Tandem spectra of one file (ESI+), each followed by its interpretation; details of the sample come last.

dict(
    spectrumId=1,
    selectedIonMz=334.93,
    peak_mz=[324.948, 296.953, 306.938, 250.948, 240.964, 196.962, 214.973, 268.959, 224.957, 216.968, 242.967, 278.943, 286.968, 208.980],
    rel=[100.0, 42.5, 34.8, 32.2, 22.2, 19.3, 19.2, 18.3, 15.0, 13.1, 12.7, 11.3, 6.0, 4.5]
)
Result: Reads as inorganic or metal-containing ion. Confidence 0.80. Elutes at 786 s.

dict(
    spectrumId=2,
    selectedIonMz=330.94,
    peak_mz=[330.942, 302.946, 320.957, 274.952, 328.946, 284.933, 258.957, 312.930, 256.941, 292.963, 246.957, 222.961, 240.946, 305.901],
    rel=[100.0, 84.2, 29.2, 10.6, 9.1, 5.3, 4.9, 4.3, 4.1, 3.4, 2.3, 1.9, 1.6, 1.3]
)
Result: Reads as inorganic or metal-containing ion. Confidence 0.80. Elutes at 808 s.

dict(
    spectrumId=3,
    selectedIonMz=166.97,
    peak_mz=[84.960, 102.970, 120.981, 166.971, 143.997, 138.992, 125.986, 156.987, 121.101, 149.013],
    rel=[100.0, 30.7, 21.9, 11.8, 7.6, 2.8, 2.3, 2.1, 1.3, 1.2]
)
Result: Reads as inorganic or metal-containing ion. Confidence 0.80. Elutes at 894 s.

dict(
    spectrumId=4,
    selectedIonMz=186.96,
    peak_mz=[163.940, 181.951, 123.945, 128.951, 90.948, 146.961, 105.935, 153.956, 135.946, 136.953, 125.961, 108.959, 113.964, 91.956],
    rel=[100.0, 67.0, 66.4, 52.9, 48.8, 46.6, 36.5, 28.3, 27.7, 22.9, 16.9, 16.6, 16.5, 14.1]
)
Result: Reads as inorganic or metal-containing ion. Confidence 0.80. Elutes at 900 s.

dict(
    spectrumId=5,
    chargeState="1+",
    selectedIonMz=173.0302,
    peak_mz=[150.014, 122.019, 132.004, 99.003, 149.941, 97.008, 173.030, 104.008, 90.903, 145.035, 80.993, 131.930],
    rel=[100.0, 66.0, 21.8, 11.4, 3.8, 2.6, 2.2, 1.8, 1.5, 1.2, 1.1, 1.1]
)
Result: Reads as inorganic or metal-containing ion. A better scan would help confirm this. Confidence 0.78. Elutes at 811 s.

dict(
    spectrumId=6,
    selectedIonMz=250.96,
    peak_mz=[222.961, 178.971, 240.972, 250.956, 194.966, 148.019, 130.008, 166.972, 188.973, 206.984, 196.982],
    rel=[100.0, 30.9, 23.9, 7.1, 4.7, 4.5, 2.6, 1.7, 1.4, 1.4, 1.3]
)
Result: Reads as inorganic or metal-containing ion. Confidence 0.80. Elutes at 813 s.

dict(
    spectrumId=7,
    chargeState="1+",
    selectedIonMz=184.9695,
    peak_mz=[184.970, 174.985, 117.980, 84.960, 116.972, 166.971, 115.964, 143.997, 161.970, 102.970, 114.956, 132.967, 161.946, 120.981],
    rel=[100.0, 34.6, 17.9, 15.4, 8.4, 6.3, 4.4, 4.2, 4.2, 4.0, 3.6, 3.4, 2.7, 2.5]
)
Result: Reads as inorganic or metal-containing ion. Confidence 0.80. Elutes at 859 s.

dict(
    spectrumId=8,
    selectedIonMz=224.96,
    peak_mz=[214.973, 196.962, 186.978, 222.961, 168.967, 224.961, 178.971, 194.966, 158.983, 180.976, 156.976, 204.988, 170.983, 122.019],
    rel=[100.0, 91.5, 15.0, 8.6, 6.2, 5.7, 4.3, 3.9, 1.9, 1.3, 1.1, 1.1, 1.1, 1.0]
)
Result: Reads as inorganic or metal-containing ion. Confidence 0.80. Elutes at 803 s.

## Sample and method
Source given for the study: Pseudonitzschia
Acquired on: Q-Exactive
Extract: unfiltered
Material: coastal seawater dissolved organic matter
Setting: coastal seawater site
Title: Pseudonitzschia Metabolomes
Tags: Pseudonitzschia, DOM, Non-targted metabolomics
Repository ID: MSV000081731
